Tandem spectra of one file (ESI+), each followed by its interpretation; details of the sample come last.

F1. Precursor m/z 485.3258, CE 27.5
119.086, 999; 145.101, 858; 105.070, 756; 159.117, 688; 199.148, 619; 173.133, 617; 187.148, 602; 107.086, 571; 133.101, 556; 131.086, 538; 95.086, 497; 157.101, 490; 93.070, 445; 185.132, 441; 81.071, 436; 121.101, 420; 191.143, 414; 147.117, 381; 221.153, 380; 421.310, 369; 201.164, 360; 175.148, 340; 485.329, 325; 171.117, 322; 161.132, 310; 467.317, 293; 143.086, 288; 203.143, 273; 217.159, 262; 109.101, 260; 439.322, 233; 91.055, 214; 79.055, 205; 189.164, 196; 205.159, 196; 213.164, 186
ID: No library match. No confident formula. Mass differences fit CH2O2 to 439.322, CH2O2 + H2O to 421.310. Small ions: 173.133 C13H17+, 171.117 C13H15+, 161.132 C12H17+, 159.117 C12H15+, 157.101 C12H13+, 147.117 C11H15+, 145.101 C11H13+, 143.086 C11H11+, 133.101 C10H13+, 131.086 C10H11+, 121.101 C9H13+, 119.086 C9H11+, 109.101 C8H13+, 107.086 C8H11+, 105.070 C8H9+, 95.086 C7H11+, 93.070 C7H9+, 91.055 C7H7+. Often a marker: 91.055 (benzyl or tropylium); isomers are possible.

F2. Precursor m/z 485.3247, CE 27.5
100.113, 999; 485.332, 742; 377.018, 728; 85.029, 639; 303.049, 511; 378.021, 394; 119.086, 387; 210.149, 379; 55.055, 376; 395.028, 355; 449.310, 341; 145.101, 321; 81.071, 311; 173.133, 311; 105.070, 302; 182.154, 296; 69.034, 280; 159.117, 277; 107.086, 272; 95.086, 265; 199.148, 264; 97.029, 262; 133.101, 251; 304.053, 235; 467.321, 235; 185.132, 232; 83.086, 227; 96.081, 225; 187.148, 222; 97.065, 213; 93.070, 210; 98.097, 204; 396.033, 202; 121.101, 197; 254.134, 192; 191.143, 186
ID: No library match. No confident formula. Small ions: 173.133 C13H17+, 159.117 C12H15+, 145.101 C11H13+, 133.101 C10H13+, 121.101 C9H13+, 119.086 C9H11+, 107.086 C8H11+, 105.070 C8H9+, 100.113 C6H14N+, 98.097 C6H12N+, 97.065 C6H9O+, 97.029 C5H5O2+, 96.081 C6H10N+, 95.086 C7H11+, 93.070 C7H9+, 85.029 C4H5O2+, 83.086 C6H11+.

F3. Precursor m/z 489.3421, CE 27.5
81.070, 999 <C6H9+>; 95.086, 910 <C7H11+>; 109.101, 631 <C8H13+>; 107.086, 541 <C8H11+>; 93.070, 526 <C7H9+>; 119.086, 502 <C9H11+>; 105.070, 452 <C8H9+>; 121.101, 446 <C9H13+>; 69.071, 431 <C5H9+>; 67.055, 420 <C5H7+>; 149.132, 331 <C11H17+>; 123.117, 321 <C9H15+>; 135.117, 310 <C10H15+>; 147.117, 303 <C11H15+>; 79.055, 290 <C6H7+>; 133.101, 281 <C10H13+>; 85.029, 247 <C4H5O2+>; 471.316, 246; 83.086, 241 <C6H11+>; 55.055, 231 <C4H7+>; 145.101, 227 <C11H13+>; 91.055, 225 <C7H7+>; 217.122, 205 <C14H17O2+>; 173.133, 193 <C13H17+>; 137.133, 192 <C10H17+>; 163.148, 184 <C12H19+>; 131.085, 160 <C10H11+>; 161.132, 150 <C12H17+>; 95.050, 149 <C6H7O+>; 159.117, 145 <C12H15+>; 453.298, 132; 149.023, 129 <C8H5O3+>; 97.102, 123 <C7H13+>; 273.257, 123; 143.085, 122 <C11H11+>; 157.101, 122 <C12H13+>
ID: Ion C26H49O8+, likely [M+H]+ of C26H48O8; structure open. Confidence 0.73.
